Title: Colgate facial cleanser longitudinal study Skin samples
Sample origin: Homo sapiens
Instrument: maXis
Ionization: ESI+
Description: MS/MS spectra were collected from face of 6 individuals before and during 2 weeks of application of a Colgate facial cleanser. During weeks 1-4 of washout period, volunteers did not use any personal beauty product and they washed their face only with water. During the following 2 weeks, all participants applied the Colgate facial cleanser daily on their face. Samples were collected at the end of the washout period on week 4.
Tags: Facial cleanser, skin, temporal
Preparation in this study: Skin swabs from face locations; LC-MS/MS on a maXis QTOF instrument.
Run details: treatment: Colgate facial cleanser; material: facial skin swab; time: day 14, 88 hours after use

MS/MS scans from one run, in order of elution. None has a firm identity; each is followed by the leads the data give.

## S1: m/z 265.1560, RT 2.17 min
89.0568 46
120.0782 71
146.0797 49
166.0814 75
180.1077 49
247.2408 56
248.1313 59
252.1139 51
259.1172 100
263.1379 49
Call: Fragments with one fitting formula: 146.0797 C6H12NO3+.

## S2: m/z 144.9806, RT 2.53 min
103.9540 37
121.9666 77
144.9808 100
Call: Best ion formula, uncertain: C2H7ClO3P+. A better scan would help confirm this.

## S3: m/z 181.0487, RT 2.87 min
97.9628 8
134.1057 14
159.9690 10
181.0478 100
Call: Best ion formula, uncertain: C9H9O4+.

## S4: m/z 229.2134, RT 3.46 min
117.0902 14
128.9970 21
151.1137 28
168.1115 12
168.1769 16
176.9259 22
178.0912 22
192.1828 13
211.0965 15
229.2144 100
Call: Best ion formula, uncertain: C14H29O2+. A better scan would help confirm this.

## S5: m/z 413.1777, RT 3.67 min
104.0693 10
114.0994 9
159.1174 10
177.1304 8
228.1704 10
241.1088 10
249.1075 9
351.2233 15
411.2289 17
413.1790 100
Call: Fragments with one fitting formula: 104.0693 C4H10NO2+.

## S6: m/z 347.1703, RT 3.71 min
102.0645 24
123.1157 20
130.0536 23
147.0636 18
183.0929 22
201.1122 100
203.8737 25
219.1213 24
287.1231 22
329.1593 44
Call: Neutral losses: H2O to 329.1593, C6H10O4 to 201.1122. Tentatively 6-[4-(5-carboxypentanoyloxy)butoxy]-6-oxohexanoic acid, O=C(O)CCCCC(=O)OCCCCOC(=O)CCCCC(=O)O (C16H26O8, [M+H]+). A better scan would help confirm this. (p = 0.62).
Ranked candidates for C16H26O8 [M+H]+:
- 6-[4-(5-carboxypentanoyloxy)butoxy]-6-oxohexanoic acid, O=C(O)CCCCC(=O)OCCCCOC(=O)CCCCC(=O)O, p=0.62
- not listed, p=0.38

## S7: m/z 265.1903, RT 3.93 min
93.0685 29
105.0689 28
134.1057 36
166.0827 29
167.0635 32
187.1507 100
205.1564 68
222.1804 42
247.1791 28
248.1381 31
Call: Neutral losses: H2O to 247.1791. Best ion formula, uncertain: C15H25N2O2+.

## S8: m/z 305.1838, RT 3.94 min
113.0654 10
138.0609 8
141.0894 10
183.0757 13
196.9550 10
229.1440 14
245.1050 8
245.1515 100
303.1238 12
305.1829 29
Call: Formula candidates: C17H25N2O3+ (score 0.49, explains 60%).

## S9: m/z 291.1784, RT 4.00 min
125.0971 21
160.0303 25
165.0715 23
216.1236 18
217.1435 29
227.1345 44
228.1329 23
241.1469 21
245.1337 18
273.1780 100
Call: Best ion formula, uncertain: C14H27O6+. A better scan would help confirm this. Much of the strong signal is not assigned to this ion.

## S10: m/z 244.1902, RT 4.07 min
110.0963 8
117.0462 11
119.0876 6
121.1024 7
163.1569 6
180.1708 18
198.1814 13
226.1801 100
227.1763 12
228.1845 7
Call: Neutral losses: H2O to 226.1801. [M+H]+ of C13H25NO3; a weak lead is N-Undecanoylglycine, CCCCCCCCCCC(=O)NCC(=O)O or something close to it. A better scan would help confirm this. (p = 0.53).
Ranked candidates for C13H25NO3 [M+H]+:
- N-Undecanoylglycine, CCCCCCCCCCC(=O)NCC(=O)O, p=0.53
- not listed, p=0.47

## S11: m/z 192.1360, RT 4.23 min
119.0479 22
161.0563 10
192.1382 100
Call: Best ion formula, uncertain: C12H18NO+. A better scan would help confirm this. (p = 0.83)

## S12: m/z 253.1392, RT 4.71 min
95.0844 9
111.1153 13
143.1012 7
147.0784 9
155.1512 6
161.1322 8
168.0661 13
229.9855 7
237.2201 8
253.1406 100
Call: Best ion formula, uncertain: C12H22NaO4+. A better scan would help confirm this.

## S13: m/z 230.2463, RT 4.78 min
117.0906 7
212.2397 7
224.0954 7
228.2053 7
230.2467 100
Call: Best ion formula, uncertain: C14H32NO+.

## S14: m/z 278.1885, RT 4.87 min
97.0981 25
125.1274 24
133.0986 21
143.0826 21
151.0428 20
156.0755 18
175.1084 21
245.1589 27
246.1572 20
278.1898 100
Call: Best ion formula, uncertain: C20H24N+. A better scan would help confirm this. Much of the strong signal is not assigned to this ion.

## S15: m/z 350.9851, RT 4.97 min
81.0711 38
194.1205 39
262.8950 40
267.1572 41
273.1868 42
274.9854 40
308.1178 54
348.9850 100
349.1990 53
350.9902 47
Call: Best ion formula, uncertain: C10H13KN2NaO4S2+. Another ion of the same compound would help confirm this. Much of the strong signal is not assigned to this ion.

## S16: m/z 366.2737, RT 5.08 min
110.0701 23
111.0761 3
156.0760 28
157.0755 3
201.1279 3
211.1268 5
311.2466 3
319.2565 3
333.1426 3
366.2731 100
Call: C20H36N3O3+; most likely C20H35N3O3 as [M+H]+. No structure assigned. A better scan would help confirm this. (p = 0.74)

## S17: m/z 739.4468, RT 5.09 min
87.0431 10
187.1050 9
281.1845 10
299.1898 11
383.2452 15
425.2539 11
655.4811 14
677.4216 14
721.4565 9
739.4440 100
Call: Best ion formula, uncertain: C34H68NaO15+. Another ion of the same compound would help confirm this.

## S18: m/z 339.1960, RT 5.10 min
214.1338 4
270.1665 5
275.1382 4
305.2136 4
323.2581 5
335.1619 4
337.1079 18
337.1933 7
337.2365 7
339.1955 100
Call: Best ion formula, uncertain: C17H32NaO3S+. Another ion of the same compound would help confirm this.

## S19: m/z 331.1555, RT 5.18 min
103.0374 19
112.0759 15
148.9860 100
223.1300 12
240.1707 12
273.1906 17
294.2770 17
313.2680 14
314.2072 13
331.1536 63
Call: Best ion formula, uncertain: C14H28NaO5S+. A better scan would help confirm this. (p = 0.62)

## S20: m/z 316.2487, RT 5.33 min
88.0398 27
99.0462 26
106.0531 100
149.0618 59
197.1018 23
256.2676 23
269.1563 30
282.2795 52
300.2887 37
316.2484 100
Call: Best ion formula, uncertain: C17H34NO4+. A better scan would help confirm this. Much of the strong signal is not assigned to this ion.

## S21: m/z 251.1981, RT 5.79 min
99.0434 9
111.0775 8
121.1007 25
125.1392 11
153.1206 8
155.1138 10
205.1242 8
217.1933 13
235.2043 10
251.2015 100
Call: Unknown.

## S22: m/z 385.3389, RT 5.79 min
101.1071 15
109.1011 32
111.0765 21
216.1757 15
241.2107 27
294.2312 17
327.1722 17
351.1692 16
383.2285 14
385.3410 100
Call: Best ion formula, uncertain: C22H45N2O3+. A better scan would help confirm this.

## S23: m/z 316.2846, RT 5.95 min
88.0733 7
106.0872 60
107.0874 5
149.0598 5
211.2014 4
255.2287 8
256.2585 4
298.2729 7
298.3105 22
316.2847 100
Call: Neutral losses: H2O to 298.2729. C18H38NO3+; most likely C18H37NO3 as [M+H]+. No structure assigned.

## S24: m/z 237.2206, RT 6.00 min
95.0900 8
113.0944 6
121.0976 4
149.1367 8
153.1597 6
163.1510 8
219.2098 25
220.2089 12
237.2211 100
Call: Neutral losses: H2O to 219.2098. C16H29O+; most likely C16H28O as [M+H]+. No structure assigned.

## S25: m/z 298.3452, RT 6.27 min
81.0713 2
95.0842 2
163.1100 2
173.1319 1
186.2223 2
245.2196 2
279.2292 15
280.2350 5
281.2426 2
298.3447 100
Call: Best ion formula, uncertain: C20H44N+. A better scan would help confirm this.

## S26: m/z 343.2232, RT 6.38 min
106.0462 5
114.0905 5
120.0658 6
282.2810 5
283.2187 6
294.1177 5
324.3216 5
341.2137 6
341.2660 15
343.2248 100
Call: The ion is C20H32NaO3+. Another ion of the same compound would help confirm this.

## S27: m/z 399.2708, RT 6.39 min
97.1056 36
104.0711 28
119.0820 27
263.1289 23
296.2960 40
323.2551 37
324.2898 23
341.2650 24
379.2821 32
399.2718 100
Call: Fragments with one fitting formula: 104.0711 C4H10NO2+.

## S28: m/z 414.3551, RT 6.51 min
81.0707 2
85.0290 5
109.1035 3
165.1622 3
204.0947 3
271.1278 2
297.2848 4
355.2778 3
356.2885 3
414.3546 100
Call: Best ion formula, uncertain: C24H48NO4+.

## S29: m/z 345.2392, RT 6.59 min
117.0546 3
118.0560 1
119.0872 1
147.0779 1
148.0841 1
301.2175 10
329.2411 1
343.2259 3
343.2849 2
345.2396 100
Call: Best ion formula, uncertain: C22H33O3+. A better scan would help confirm this.

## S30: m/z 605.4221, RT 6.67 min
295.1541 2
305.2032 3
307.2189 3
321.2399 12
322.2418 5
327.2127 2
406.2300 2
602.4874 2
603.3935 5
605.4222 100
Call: The ion is C30H62NaO10+. Another ion of the same compound would help confirm this.

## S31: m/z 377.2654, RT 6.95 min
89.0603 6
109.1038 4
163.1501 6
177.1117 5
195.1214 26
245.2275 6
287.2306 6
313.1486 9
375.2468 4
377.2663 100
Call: The ion is C21H38NaO4+. Another ion of the same compound would help confirm this.

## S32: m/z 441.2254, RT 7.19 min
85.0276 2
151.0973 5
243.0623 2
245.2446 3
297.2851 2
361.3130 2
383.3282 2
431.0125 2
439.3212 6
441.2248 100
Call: Fragments with one fitting formula: 85.0276 C4H5O2+.

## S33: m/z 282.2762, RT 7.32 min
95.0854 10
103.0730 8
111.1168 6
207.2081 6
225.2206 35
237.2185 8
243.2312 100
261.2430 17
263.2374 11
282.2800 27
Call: Best ion formula, uncertain: C18H36NO+. Much of the strong signal is not assigned to this ion.

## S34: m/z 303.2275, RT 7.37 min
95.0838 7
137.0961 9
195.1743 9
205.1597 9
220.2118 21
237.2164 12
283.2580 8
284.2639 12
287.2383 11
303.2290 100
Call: The ion is C18H32NaO2+. Another ion of the same compound would help confirm this.
